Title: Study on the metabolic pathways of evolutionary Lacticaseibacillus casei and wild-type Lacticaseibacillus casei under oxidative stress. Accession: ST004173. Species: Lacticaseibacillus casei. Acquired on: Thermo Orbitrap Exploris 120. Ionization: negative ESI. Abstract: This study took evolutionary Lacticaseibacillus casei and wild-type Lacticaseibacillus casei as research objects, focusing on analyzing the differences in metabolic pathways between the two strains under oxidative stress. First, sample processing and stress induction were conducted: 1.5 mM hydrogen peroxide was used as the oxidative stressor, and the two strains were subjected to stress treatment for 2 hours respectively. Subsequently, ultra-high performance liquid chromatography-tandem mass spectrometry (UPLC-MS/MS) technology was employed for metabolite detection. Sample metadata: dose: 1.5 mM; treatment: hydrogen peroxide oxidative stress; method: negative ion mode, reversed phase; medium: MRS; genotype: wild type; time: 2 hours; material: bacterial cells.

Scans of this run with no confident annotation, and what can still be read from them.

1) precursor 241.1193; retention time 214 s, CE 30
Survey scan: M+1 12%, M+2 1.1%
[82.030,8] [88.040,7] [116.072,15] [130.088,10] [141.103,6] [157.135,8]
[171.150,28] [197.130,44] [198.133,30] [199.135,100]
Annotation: Ion formula C11H17N2O4-; adduct and structure open. May be an in-source fragment. Some main peaks are unassigned, so the spectrum may be mixed.

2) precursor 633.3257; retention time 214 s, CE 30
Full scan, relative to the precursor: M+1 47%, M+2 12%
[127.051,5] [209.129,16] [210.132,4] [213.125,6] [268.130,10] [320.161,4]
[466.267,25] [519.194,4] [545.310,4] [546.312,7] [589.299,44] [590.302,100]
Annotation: Likely formula C30H46N6O9 ([M-H]-, ion C30H45N6O9-).

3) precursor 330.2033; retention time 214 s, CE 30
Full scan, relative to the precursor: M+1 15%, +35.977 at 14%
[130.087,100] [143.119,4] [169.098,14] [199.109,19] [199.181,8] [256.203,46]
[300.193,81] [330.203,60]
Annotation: Tentatively Ser-Leu-Ile, CCC(C)C(NC(=O)C(CC(C)C)NC(=O)C(N)CO)C(=O)O or a related isomer (C15H29N3O5, [M-H]-). Likely class: Carboxylic acids and derivatives. Estimated probability 0.51.
Possible structures for C15H29N3O5 [M-H]- (probability): Ser-Leu-Leu, CC(C)CC(NC(=O)C(CC(C)C)NC(=O)C(N)CO)C(=O)O 0.06; Ser-Ile-Leu, CCC(C)C(NC(=O)C(N)CO)C(=O)NC(CC(C)C)C(=O)O 0.05; Ser-Ile-Ile, CCC(C)C(NC(=O)C(NC(=O)C(N)CO)C(C)CC)C(=O)O 0.04; Ser-Leu-Ile, CCC(C)C(NC(=O)C(CC(C)C)NC(=O)C(N)CO)C(=O)O 0.04; not listed 0.81
Assigned peaks: 330.203 = C15H28N3O5- (precursor); 300.193 = C14H26N3O4- (CH2O lost); 256.203 = C13H26N3O2- (C2H2O3 lost); 199.181 = C11H23N2O- (C4H5NO4 lost); 199.109 = C9H15N2O3- (C6H13NO2 lost); 169.098 = C8H13N2O2- (C7H15NO3 lost); 143.119 = C7H15N2O- (C8H13NO4 lost); 130.087 = C6H12NO2-

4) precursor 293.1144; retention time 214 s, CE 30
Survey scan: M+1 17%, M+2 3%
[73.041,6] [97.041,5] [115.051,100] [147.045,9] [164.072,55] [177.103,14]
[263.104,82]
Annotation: [M-H]- of C14H18N2O5; probably CC(=O)NC(CO)C(=O)NC(Cc1ccccc1)C(=O)O or a near isomer. Likely class: Carboxylic acids and derivatives. Estimated probability 0.78.
Possible structures for C14H18N2O5 [M-H]- (probability): CC(=O)NC(CO)C(=O)NC(Cc1ccccc1)C(=O)O 0.78; not listed 0.22
Assigned peaks: 263.104 = C13H15N2O4- (CH2O lost); 177.103 = C10H13N2O- (C4H4O4 lost); 164.072 = C9H10NO2- (C5H7NO3 lost); 147.045 = C9H7O2- (C5H10N2O3 lost); 115.051 = C4H7N2O2- (C10H10O3 lost); 97.041 = C4H5N2O- (C10H12O4 lost); 73.041 = C2H5N2O-

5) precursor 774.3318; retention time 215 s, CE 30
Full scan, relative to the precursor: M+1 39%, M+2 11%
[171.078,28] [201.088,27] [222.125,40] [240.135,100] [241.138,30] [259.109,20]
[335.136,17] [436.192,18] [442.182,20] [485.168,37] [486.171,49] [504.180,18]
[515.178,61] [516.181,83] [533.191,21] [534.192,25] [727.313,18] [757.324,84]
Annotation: Likely formula C35H49N7O13 ([M-H]-, ion C35H48N7O13-). This scan alone may not settle the call. Estimated probability 0.89.
Assigned peaks: 516.181 = C19H28N6O11-•; 504.180 = C29H28O8-•; 486.171 = C18H26N6O10-•; 485.168 = C23H25N4O8-; 335.136 = C15H19N4O5-; 259.109 = C14H15N2O3-; 240.135 = C11H18N3O3-; 222.125 = C11H16N3O2-; 201.088 = C8H13N2O4-; 171.078 = C7H11N2O3-

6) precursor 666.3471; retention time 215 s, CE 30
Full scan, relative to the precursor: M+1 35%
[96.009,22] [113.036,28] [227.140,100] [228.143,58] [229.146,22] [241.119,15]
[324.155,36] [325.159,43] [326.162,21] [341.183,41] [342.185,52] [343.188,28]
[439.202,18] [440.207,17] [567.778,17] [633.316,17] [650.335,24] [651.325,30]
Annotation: Likely formula C30H49N7O10 ([M-H]-, ion C30H48N7O10-). This scan alone may not settle the call. Estimated probability 0.92.
Assigned peaks: 651.325 = C29H45N7O10-•; 440.207 = C25H30NO6-; 439.202 = C14H29N7O9-•; 342.185 = C24H24NO-; 341.183 = C15H25N4O5-; 325.159 = C22H19N3-•; 241.119 = C11H17N2O4-; 227.140 = C11H19N2O3-; 113.036 = C4H5N2O2-; 96.009 = C4H2NO2-

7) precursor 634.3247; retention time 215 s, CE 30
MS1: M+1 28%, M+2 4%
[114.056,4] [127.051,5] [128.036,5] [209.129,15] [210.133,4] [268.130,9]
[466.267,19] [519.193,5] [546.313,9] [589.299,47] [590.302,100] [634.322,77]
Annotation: Ion formula C34H44N5O7-; adduct and structure open. This scan alone may not settle the call.

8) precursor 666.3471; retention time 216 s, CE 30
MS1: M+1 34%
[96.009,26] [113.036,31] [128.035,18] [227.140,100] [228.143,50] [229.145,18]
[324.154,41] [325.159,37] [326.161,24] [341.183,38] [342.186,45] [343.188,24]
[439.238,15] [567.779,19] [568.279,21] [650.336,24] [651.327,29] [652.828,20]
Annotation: Likely formula C30H49N7O10 ([M-H]-, ion C30H48N7O10-). This scan alone may not settle the call. Estimated probability 0.92.
Assigned peaks: 568.279 = C29H38N5O7- (CH10N2O3 lost); 342.186 = C24H24NO-; 341.183 = C15H25N4O5-; 326.161 = C16H24NO6-; 325.159 = C22H19N3-•; 227.140 = C11H19N2O3-; 128.035 = C5H6NO3-; 113.036 = C4H5N2O2-; 96.009 = C4H2NO2-

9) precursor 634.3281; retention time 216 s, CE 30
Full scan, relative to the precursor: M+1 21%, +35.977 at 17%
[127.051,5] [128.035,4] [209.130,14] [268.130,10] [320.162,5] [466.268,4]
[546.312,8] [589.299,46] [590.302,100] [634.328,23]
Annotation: Ion formula C30H45N6O9-; adduct and structure open. The selected precursor is its M+1 isotope peak.

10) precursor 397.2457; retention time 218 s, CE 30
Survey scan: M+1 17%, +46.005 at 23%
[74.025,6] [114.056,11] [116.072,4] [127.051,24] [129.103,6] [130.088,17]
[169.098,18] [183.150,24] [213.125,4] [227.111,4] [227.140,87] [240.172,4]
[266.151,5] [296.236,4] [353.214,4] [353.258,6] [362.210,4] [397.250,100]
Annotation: Ranked ion formulas (unconfirmed): C19H33N4O5-, score 0.68. The first would be C19H34N4O5 as [M-H]-. If C19H33N4O5-: peaks explained: 266.151 C13H20N3O3-, 240.172 C12H22N3O2-, 227.140 C11H19N2O3-, 213.125 C10H17N2O3-, 183.150 C10H19N2O-, 169.098 C8H13N2O2-, 130.088 C6H12NO2-, 129.103 C6H13N2O-, 127.051 C5H7N2O2-, 116.072 C5H10NO2-, 114.056 C5H8NO2-, 74.025 C2H4NO2-. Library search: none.

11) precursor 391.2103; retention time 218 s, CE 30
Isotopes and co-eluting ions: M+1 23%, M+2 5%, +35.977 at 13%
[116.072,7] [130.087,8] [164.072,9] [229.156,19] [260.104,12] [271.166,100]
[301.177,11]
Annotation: Low-mass fragments fit 130.087 C6H12NO2-, 116.072 C5H10NO2-. Formula: undetermined. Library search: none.

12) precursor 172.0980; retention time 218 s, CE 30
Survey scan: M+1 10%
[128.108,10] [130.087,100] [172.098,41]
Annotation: Tentatively N-acetyl-l-leucine, CC(=O)NC(CC(C)C)C(=O)O or a related isomer (C8H15NO3, [M-H]-). Likely class: Carboxylic acids and derivatives. Estimated probability 0.52.
Possible structures for C8H15NO3 [M-H]- (probability): N-acetyl-l-leucine, CC(=O)NC(CC(C)C)C(=O)O 0.52; N-Acetyl-allo-isoleucine, CCC(C)C(NC(C)=O)C(=O)O 0.19; not listed 0.29
Assigned peaks: 172.098 = C8H14NO3- (precursor); 130.087 = C6H12NO2- (C2H2O lost); 128.108 = C7H14NO- (CO2 lost)

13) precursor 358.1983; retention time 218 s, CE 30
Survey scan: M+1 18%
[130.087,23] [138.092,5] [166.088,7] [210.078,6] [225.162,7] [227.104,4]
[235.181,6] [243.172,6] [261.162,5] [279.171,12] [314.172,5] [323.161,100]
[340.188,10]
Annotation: Tentatively Asp-Ile-Leu, CCC(C)C(NC(=O)C(N)CC(=O)O)C(=O)NC(CC(C)C)C(=O)O or a related isomer (C16H29N3O6, [M-H]-). Likely class: Polypeptides. Estimated probability 0.50.
Possible structures for C16H29N3O6 [M-H]- (probability): Asp-Ile-Leu, CCC(C)C(NC(=O)C(N)CC(=O)O)C(=O)NC(CC(C)C)C(=O)O 0.08; Asp-Ile-Ile, CCC(C)C(NC(=O)C(NC(=O)C(N)CC(=O)O)C(C)CC)C(=O)O 0.06; Asp-Leu-Ile, CCC(C)C(NC(=O)C(CC(C)C)NC(=O)C(N)CC(=O)O)C(=O)O 0.06; not listed 0.80
Assigned peaks: 340.188 = C16H26N3O5- (H2O lost); 323.161 = C16H23N2O5- (H2O + NH3 lost); 314.172 = C14H24N3O5- (C2H4O lost); 279.171 = C15H23N2O3- (CH5NO3 lost); 261.162 = C15H21N2O2- (CH7NO4 lost); 243.172 = C12H23N2O3- (C4H5NO3 lost); 235.181 = C14H23N2O- (C2H5NO5 lost); 227.104 = C10H15N2O4- (C6H13NO2 lost); 225.162 = C12H21N2O2- (C4H7NO4 lost); 210.078 = C10H12NO4- (C6H16N2O2 lost); 166.088 = C9H12NO2- (C7H16N2O4 lost); 138.092 = C8H12NO-; 130.087 = C6H12NO2-

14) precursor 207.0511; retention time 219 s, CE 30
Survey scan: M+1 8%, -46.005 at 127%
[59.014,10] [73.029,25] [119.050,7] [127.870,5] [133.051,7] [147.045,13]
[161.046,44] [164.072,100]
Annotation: Ion formula C7H11O7-; adduct and structure open. Some main peaks are unassigned, so the spectrum may be mixed.

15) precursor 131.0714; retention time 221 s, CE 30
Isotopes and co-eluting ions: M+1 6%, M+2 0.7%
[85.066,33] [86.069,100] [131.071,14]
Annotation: Ion formula C6H11O3-; adduct and structure open. Some main peaks are unassigned, so the spectrum may be mixed.

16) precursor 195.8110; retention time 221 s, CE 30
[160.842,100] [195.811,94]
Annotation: Reads as inorganic or metal-containing ion. Estimated probability 0.65.

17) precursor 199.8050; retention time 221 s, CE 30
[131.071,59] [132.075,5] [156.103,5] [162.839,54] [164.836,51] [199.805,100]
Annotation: Formula: undetermined. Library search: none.

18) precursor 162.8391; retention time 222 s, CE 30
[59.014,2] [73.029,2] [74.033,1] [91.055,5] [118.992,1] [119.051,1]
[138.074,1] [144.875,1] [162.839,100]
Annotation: Formula: undetermined. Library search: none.

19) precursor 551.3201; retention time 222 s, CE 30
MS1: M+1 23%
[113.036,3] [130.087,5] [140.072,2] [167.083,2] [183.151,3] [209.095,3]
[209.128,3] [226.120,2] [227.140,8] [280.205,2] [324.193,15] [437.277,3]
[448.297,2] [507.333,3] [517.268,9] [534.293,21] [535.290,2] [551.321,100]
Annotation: Tentatively CCC(C)C(NC(=O)C(N)CC(N)=O)C(=O)N1CCCC1C(=O)N1CCCC1C(=O)NC(CC(C)C)C(=O)O or a related isomer (C26H44N6O7, [M-H]-). Likely class: Polypeptides. Estimated probability 0.51.
Possible structures for C26H44N6O7 [M-H]- (probability): CCC(C)C(NC(=O)C(N)CC(N)=O)C(=O)N1CCCC1C(=O)N1CCCC1C(=O)NC(CC(C)C)C(=O)O 0.10; not listed 0.90
Assigned peaks: 551.321 = C26H43N6O7- (precursor); 535.290 = C25H39N6O7- (CH4 lost); 534.293 = C26H40N5O7- (NH3 lost); 437.277 = C22H37N4O5- (C4H6N2O2 lost); 324.193 = C16H26N3O4-; 227.140 = C11H19N2O3-; 226.120 = C10H16N3O3-; 209.128 = C9H15N5O-•; 167.083 = C8H11N2O2-; 140.072 = C7H10NO2-; 130.087 = C6H12NO2-; 113.036 = C4H5N2O2-

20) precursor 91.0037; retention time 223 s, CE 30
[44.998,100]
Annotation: Ion formula C2H3O4-; adduct and structure open. This scan alone may not settle the call. Estimated probability 0.93.
Assigned peaks: 44.998 = CHO2- (CH2O2 lost)

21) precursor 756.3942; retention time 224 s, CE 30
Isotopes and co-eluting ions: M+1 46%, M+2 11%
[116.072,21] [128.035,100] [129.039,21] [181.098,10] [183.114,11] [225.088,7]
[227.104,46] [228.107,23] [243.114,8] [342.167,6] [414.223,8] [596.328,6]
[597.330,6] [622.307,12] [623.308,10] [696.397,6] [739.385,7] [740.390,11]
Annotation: Likely formula C37H55N7O10 ([M-H]-, ion C37H54N7O10-). This scan alone may not settle the call. Estimated probability 0.73.
Assigned peaks: 623.308 = C33H43N4O8- (C4H11N3O2 lost); 597.330 = C32H45N4O7- (C5H9N3O3 lost); 414.223 = C31H28N-; 342.167 = C15H24N3O6-; 243.114 = C14H15N2O2-; 227.104 = C10H15N2O4-; 225.088 = C10H13N2O4-; 183.114 = C9H15N2O2-; 181.098 = C9H13N2O2-; 128.035 = C5H6NO3-; 116.072 = C5H10NO2-

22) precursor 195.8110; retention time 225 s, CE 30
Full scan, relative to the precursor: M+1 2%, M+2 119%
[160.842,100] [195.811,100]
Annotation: Reads as inorganic or metal-containing ion. Estimated probability 0.80.

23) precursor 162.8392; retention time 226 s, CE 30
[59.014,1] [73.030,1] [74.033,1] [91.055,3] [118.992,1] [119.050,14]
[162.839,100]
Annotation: Formula: undetermined. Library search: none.

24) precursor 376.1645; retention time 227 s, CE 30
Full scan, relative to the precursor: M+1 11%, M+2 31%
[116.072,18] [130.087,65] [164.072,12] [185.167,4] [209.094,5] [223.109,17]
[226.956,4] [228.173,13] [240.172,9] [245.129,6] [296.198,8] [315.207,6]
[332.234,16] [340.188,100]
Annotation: Ion formula probably C16H27ClN3O5-. Estimated probability 0.67.
Possible structures for C16H27N3O5 [M+Cl]- (probability): CCC(C)C(NC(=O)C1CCC(=O)N1)C(=O)NC(C(=O)O)C(C)C (in silico) 0.10; CC(C)CC(NC(=O)C1CCC(=O)N1)C(=O)NC(C(=O)O)C(C)C (in silico) 0.03; not listed 0.87
Assigned peaks: 340.188 = C16H26N3O5- (HCl lost); 296.198 = C15H26N3O3- (CHClO2 lost); 245.129 = C14H17N2O2- (C2H10ClNO3 lost); 240.172 = C12H22N3O2- (C4H5ClO3 lost); 228.173 = C11H22N3O2- (C5H5ClO3 lost); 223.109 = C11H15N2O3- (C5H12ClNO2 lost); 209.094 = C10H13N2O3- (C6H14ClNO2 lost); 164.072 = C9H10NO2-; 130.087 = C6H12NO2-; 116.072 = C5H10NO2-

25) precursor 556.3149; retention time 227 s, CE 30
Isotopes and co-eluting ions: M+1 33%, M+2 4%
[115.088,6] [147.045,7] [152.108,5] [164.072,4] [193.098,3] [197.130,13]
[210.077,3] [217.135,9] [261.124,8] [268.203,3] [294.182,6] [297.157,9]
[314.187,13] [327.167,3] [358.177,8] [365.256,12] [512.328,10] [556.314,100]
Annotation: [M-H]- of C29H43N5O6; probably CC(C)C(N)C(=O)NC(C(=O)N1CCCC1C(=O)N1CCCC1C(=O)NC(Cc1ccccc1)C(=O)O)C(C)C or a near isomer. Estimated probability 0.71.
Possible structures for C29H43N5O6 [M-H]- (probability): CC(C)C(N)C(=O)NC(C(=O)N1CCCC1C(=O)N1CCCC1C(=O)NC(Cc1ccccc1)C(=O)O)C(C)C 0.71; not listed 0.29
Assigned peaks: 556.314 = C29H42N5O6- (precursor); 365.256 = C19H33N4O3- (C10H9NO3 lost); 358.177 = C19H24N3O4- (C10H18N2O2 lost); 327.167 = C14H23N4O5-; 314.187 = C18H24N3O2-; 297.157 = C13H21N4O4-; 294.182 = C15H24N3O3-; 268.203 = C14H26N3O2-; 261.124 = C14H17N2O3-; 217.135 = C13H17N2O-; 210.077 = C10H12NO4-; 197.130 = C10H17N2O2-; 193.098 = C10H13N2O2-; 164.072 = C9H10NO2-; 152.108 = C9H14NO-; 147.045 = C9H7O2-; 115.088 = C5H11N2O-
